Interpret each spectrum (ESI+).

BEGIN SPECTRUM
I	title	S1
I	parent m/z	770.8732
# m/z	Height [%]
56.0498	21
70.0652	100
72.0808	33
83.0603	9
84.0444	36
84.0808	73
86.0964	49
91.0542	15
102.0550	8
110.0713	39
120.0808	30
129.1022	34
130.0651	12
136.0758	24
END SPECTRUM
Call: Small ions: 136.0758 C8H10NO+, 130.0651 C9H8N+, 129.1022 C6H13N2O+, 120.0808 C8H10N+, 110.0713 C5H8N3+, 102.0550 C4H8NO2+, 91.0542 C7H7+, 86.0964 C5H12N+, 84.0808 C5H10N+, 84.0444 C4H6NO+, 83.0603 C4H7N2+, 72.0808 C4H10N+, 70.0652 C4H8N+, 56.0498 C3H6N+. No confident formula. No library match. Eluted at 2.5 min.

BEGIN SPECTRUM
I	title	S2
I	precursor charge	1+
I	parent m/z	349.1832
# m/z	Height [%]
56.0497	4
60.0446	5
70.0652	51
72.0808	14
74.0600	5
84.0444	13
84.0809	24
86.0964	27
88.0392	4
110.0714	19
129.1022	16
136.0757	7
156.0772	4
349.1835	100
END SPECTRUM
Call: Small ions: 156.0772 C6H10N3O2+, 136.0757 C8H10NO+, 129.1022 C6H13N2O+, 110.0714 C5H8N3+, 88.0392 C3H6NO2+, 86.0964 C5H12N+, 84.0809 C5H10N+, 84.0444 C4H6NO+, 74.0600 C3H8NO+, 72.0808 C4H10N+, 70.0652 C4H8N+, 60.0446 C2H6NO+, 56.0497 C3H6N+. Formula candidates: C12H25N6O6+, score 0.26. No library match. Eluted at 2.1 min.

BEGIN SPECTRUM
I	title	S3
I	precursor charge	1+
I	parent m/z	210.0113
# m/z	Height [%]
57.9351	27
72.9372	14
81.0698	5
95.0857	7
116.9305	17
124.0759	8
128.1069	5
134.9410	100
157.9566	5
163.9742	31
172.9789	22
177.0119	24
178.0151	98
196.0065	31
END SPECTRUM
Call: No confident formula. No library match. Eluted at 2.4 min.

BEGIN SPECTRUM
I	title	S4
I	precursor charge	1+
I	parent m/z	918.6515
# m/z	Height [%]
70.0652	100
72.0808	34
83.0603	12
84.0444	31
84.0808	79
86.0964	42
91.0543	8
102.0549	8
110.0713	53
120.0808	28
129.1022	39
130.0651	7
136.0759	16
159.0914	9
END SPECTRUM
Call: Small ions: 159.0914 C10H11N2+, 136.0759 C8H10NO+, 130.0651 C9H8N+, 129.1022 C6H13N2O+, 120.0808 C8H10N+, 110.0713 C5H8N3+, 102.0549 C4H8NO2+, 91.0543 C7H7+, 86.0964 C5H12N+, 84.0808 C5H10N+, 84.0444 C4H6NO+, 83.0603 C4H7N2+, 72.0808 C4H10N+, 70.0652 C4H8N+. No confident formula. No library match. Eluted at 2.4 min.

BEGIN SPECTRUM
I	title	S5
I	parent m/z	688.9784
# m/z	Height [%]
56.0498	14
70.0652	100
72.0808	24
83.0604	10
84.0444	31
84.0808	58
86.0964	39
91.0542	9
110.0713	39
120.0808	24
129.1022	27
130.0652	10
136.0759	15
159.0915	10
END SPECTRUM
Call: Small ions: 159.0915 C10H11N2+, 136.0759 C8H10NO+, 130.0652 C9H8N+, 129.1022 C6H13N2O+, 120.0808 C8H10N+, 110.0713 C5H8N3+, 91.0542 C7H7+, 86.0964 C5H12N+, 84.0808 C5H10N+, 84.0444 C4H6NO+, 83.0604 C4H7N2+, 72.0808 C4H10N+, 70.0652 C4H8N+, 56.0498 C3H6N+. No confident formula. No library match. Eluted at 2.4 min.

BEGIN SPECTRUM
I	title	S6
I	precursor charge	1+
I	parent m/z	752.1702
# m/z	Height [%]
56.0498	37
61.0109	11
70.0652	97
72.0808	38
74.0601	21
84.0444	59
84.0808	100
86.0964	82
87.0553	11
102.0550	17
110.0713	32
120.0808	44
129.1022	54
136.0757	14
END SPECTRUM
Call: Small ions: 136.0757 C8H10NO+, 129.1022 C6H13N2O+, 120.0808 C8H10N+, 110.0713 C5H8N3+, 102.0550 C4H8NO2+, 87.0553 C3H7N2O+, 86.0964 C5H12N+, 84.0808 C5H10N+, 84.0444 C4H6NO+, 74.0601 C3H8NO+, 72.0808 C4H10N+, 70.0652 C4H8N+, 56.0498 C3H6N+. No confident formula. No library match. Eluted at 2.4 min.

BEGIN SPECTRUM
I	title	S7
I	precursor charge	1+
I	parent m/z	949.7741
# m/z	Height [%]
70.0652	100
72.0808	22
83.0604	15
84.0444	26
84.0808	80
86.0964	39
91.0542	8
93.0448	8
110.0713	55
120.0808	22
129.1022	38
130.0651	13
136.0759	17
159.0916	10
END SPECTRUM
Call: Small ions: 159.0916 C10H11N2+, 136.0759 C8H10NO+, 130.0651 C9H8N+, 129.1022 C6H13N2O+, 120.0808 C8H10N+, 110.0713 C5H8N3+, 93.0448 C5H5N2+, 91.0542 C7H7+, 86.0964 C5H12N+, 84.0808 C5H10N+, 84.0444 C4H6NO+, 83.0604 C4H7N2+, 72.0808 C4H10N+, 70.0652 C4H8N+. No confident formula. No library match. Eluted at 2.5 min.

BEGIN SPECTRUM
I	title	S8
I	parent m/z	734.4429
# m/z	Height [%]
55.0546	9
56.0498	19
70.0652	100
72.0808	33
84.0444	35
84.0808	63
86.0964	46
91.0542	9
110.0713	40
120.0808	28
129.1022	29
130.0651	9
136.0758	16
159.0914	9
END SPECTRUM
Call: Small ions: 159.0914 C10H11N2+, 136.0758 C8H10NO+, 130.0651 C9H8N+, 129.1022 C6H13N2O+, 120.0808 C8H10N+, 110.0713 C5H8N3+, 91.0542 C7H7+, 86.0964 C5H12N+, 84.0808 C5H10N+, 84.0444 C4H6NO+, 72.0808 C4H10N+, 70.0652 C4H8N+, 56.0498 C3H6N+, 55.0546 C4H7+. Formula candidates: C35H64N3O13+, score 0.08. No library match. Eluted at 2.5 min.

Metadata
Source: Mus musculus
Acquired on: Q Exactive
Preparation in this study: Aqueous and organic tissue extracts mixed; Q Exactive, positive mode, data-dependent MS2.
Material: oesophagus tissue
Method: Q Exactive, positive mode, ddMS2
Extract: aqueous and organic extracts mixed
Data set: Mice GIMap Oesophagus Positive
